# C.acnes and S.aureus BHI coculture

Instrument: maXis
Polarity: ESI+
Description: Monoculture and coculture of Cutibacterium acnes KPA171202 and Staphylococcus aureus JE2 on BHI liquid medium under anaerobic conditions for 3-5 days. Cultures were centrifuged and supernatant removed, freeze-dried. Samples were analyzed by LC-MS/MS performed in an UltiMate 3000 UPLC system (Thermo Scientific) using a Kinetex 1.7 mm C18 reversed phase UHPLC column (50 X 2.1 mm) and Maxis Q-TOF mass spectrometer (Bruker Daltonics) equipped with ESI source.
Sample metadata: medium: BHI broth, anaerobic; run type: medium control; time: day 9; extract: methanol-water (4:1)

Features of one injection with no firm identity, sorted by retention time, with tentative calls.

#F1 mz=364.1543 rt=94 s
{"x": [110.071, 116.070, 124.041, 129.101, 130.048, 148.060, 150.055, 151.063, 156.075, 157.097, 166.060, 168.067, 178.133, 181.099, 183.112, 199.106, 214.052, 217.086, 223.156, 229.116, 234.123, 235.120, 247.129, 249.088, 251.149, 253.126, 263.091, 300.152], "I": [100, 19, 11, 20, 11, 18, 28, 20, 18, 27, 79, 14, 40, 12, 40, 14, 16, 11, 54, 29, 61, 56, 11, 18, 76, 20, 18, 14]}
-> By mass alone: 156.075 C6H10N3O2+, 116.070 C5H10NO2+, 110.071 C5H8N3+. Possible markers: 110.071 (histidine immonium). No formula scored well. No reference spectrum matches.

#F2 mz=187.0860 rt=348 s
{"x": [103.054, 107.049, 115.057, 116.049, 117.057, 118.065, 119.046, 120.044, 131.050, 132.047, 132.076, 140.046, 140.103, 142.063, 143.072, 144.043, 146.060, 159.090, 160.078, 167.054, 170.033, 170.057, 170.082, 171.054, 172.038, 172.063, 185.067, 187.086], "I": [2, 2, 2, 3, 2, 4, 5, 7, 2, 2, 1, 2, 1, 2, 5, 3, 3, 16, 6, 2, 1, 2, 5, 2, 3, 2, 3, 100], "assignment": ["C8H7+ (loss of C3H4N2O)", "C7H7O+ (loss of C4H4N2)", "", "C8H6N+ (loss of C3H5NO)", "C8H7N+•", "C8H8N+ (loss of C3H3NO)", "", "C7H6NO+ (loss of C4H5N)", "", "", "", "", "", "", "C10H9N+•", "C9H6NO+ (loss of C2H5N)", "C9H8NO+ (loss of C2H3N)", "C10H11N2+ (loss of CO)", "", "", "", "", "", "C10H7N2O+ (loss of CH4)", "", "C10H8N2O+•", "", "precursor"]}
-> Likely formula C11H10N2O ([M+H]+, ion C11H11N2O+). Estimated probability 0.81.

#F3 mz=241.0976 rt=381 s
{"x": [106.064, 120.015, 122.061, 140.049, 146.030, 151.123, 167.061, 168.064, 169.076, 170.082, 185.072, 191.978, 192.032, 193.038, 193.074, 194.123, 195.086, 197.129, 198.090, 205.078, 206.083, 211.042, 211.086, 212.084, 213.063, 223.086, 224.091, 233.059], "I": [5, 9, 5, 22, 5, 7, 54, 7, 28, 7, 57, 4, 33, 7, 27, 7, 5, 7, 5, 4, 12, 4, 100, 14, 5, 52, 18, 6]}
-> Precursor loses H2O to 223.086, CH2O to 211.086. By mass alone: 169.076 C11H9N2+. No formula scored well. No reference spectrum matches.

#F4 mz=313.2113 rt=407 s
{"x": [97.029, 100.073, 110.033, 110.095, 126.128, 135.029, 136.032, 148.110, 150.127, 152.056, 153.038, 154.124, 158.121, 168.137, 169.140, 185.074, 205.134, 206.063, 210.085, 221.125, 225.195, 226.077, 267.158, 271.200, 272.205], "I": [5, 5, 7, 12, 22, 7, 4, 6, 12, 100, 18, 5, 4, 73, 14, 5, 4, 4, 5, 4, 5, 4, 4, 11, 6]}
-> Ion formula probably C16H29N2O4+. Much of the strong signal is not assigned to this ion.

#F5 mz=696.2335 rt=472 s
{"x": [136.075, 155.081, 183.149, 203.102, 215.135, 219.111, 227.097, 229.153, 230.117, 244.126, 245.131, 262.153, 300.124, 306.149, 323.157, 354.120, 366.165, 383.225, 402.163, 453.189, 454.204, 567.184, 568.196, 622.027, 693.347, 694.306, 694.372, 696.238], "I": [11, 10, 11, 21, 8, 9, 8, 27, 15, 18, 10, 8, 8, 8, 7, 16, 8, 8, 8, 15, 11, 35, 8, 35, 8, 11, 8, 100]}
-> By mass alone: 155.081 C7H11N2O2+, 136.075 C8H10NO+. Possible markers: 136.075 (tyrosine immonium). No formula scored well. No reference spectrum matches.

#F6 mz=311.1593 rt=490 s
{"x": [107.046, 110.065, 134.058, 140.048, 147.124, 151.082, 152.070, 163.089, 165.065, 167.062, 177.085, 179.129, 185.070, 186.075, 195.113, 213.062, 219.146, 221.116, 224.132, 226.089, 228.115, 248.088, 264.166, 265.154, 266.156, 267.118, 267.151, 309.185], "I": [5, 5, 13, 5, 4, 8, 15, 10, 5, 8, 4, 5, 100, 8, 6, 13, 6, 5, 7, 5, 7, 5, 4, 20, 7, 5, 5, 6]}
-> Precursor loses CH2O2 to 265.154. By mass alone: 152.070 C8H10NO2+. Tentative formulas, best first: C15H23N2O5+ (score 0.27, explains 34%). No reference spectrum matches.

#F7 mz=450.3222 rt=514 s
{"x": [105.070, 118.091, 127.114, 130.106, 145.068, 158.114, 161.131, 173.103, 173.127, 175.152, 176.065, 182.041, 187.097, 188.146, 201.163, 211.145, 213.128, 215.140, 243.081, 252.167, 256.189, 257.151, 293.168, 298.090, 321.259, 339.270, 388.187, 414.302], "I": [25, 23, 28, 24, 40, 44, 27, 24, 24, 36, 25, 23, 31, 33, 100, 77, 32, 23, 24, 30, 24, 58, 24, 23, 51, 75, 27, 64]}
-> [M+H]+ of C26H43NO5; a weak lead is glycodeoxycholic acid, CC(CCC(=O)NCC(=O)O)C1CCC2C3CCC4CC(O)CCC4(C)C3CC(O)C12C or something close to it.

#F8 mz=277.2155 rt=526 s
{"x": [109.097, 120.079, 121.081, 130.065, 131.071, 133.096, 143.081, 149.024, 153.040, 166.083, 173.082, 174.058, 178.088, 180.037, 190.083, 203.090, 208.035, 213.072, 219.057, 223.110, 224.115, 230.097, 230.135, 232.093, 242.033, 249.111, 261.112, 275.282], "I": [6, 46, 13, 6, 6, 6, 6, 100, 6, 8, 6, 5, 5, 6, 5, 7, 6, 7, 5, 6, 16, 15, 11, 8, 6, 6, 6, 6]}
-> No formula scored well. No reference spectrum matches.

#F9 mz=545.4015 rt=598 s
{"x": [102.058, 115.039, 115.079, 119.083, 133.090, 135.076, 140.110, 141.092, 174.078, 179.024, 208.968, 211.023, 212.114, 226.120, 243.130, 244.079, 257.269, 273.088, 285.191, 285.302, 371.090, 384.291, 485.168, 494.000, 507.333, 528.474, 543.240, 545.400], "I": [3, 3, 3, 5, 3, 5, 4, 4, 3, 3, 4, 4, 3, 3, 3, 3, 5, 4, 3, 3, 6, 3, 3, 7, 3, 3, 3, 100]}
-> Ion formula probably C28H58NaO8+. Another ion of the same compound would help confirm this.

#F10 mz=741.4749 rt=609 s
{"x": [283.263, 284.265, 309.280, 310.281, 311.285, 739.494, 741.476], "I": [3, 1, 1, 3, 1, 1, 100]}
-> No formula scored well. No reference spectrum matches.
